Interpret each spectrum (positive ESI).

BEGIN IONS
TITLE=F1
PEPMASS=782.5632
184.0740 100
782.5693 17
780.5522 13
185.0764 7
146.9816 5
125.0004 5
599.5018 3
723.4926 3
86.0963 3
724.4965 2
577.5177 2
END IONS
Probably PC 36:5, C44H78NO8P, as [M+H]+. What was isolated is the M+2 isotope of that ion. Confidence 0.82. Retention 10.9 min.

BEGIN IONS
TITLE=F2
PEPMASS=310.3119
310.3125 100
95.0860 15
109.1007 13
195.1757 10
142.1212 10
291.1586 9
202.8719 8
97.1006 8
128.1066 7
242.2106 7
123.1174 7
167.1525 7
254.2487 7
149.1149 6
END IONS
Tentative composition C20H40NO+. Retention 11.0 min.

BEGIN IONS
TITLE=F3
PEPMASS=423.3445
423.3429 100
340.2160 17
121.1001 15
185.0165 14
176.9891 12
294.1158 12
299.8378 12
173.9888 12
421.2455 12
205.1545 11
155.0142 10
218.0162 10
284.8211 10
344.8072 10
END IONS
Tentative composition C24H48NaO4+. Another ion of the same compound would help confirm this. Retention 11.0 min.

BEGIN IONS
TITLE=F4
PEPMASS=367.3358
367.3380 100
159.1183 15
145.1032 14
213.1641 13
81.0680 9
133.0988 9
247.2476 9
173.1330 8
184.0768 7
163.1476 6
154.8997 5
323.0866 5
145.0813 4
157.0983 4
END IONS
By mass alone: 173.1330 C13H17+, 163.1476 C12H19+. No confident formula. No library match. Retention 11.1 min.

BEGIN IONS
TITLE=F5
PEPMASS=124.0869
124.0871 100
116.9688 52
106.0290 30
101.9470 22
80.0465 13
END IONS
Composition C6H10N3+; not identified further. A better scan would help confirm this. Retention 11.2 min.

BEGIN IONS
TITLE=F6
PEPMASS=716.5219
184.0744 100 C5H15NO4P+
575.5075 68
716.5253 29 C39H75NO8P+ precursor
576.5035 21
313.2728 6 C19H37O3+
339.2827 6
577.5196 5 C37H69O4+
306.2801 4 C20H36NO+
335.0130 4
131.1100 4
690.8945 4
102.0699 4
122.0638 4
235.2227 3
END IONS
Composition C39H75NO8P+; not identified further. Class: Glycerophospholipids. A better scan would help confirm this. Confidence 0.97. Retention 11.3 min.

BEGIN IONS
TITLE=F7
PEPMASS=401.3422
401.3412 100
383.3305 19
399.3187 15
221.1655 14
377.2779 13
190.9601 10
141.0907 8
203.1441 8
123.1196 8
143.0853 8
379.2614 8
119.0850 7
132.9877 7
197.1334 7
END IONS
Precursor loses H2O to 383.3305. By mass alone: 143.0853 C11H11+, 119.0850 C9H11+. No confident formula. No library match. Retention 11.4 min.

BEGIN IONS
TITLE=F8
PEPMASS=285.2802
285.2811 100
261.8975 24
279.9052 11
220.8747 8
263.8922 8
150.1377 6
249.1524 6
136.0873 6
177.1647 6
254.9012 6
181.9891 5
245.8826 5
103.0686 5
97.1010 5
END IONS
By mass alone: 97.1010 C7H13+. No confident formula. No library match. Retention 11.5 min.

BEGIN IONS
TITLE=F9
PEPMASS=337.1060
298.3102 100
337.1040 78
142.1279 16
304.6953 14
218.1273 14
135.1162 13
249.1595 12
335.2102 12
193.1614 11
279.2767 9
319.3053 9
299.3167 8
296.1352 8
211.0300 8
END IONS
By mass alone: 135.1162 C10H15+. No confident formula. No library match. Retention 11.6 min.

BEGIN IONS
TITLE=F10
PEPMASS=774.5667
184.0739 100 C5H15NO4P+
756.5548 24 C42H79NO8P+ (loss of H2O)
774.5618 10 C42H81NO9P+ precursor
757.5563 9
185.0749 5
125.0001 5 C2H6O4P+
772.6226 3
772.5512 2
758.5690 2
772.5135 1
183.9508 1
759.5544 1
771.5312 1
104.1086 1
END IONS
Ion C42H81NO9P+, likely [M+H]+ of C42H80NO9P; structure open. Class: Glycerophospholipids. Confidence 0.97. Retention 11.7 min.

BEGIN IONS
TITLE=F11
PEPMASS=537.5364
282.2794 100 C18H36NO+
537.5384 53 C34H69N2O2+ precursor
299.3066 16 C18H39N2O+
283.2840 14
281.2976 12
300.3110 3
282.2290 2
310.3138 2
299.2670 2
284.2812 1
321.1564 1
327.3482 1
239.2448 1
534.4137 1
END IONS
Ion C34H69N2O2+, likely [M+H]+ of C34H68N2O2; structure open. A better scan would help confirm this. Confidence 0.73. Retention 11.8 min.
Structure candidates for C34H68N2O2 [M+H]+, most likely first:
- N-[2-(hexadecanoylamino)ethyl]hexadecanamide, CCCCCCCCCCCCCCCC(=O)NCCNC(=O)CCCCCCCCCCCCCCC (0.26)
- 2-hexyl-N-[2-(2-hexyldecanoylamino)ethyl]decanamide, CCCCCCCCC(CCCCCC)C(=O)NCCNC(=O)C(CCCCCC)CCCCCCCC (0.04)
- not listed (0.70)

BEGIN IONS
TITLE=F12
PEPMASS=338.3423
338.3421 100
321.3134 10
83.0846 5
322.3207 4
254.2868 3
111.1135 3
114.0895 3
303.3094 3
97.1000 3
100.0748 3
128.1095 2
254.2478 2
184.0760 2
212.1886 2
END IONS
Composition C22H44NO+; not identified further. Retention 11.8 min.

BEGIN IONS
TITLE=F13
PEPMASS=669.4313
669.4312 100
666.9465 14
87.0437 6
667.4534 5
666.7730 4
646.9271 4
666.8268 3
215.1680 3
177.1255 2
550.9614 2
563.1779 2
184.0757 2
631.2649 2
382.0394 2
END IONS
By mass alone: 87.0437 C4H7O2+. No confident formula. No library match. Retention 11.8 min.

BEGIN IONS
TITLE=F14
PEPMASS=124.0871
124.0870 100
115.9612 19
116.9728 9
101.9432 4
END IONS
Likely inorganic or metal-containing ion. Confidence 0.80. Retention 11.8 min.

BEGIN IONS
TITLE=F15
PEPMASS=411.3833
109.1011 100 C8H13+
127.1134 20
411.3846 15 C26H51O3+ precursor
393.3749 12 C26H49O2+ (loss of H2O)
267.2674 6 C18H35O+
110.1044 4
391.3394 3
392.3871 3
111.0273 3
317.3133 3
243.2268 3
400.7339 3
339.3392 3
184.0748 2
END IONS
Tentative composition C26H51O3+. A better scan would help confirm this. Confidence 0.90. Retention 11.8 min.

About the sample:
Organism: Mus musculus
Acquired on: maXis
Treatment: saline, Streptococcus
Material: fetal liver
Title: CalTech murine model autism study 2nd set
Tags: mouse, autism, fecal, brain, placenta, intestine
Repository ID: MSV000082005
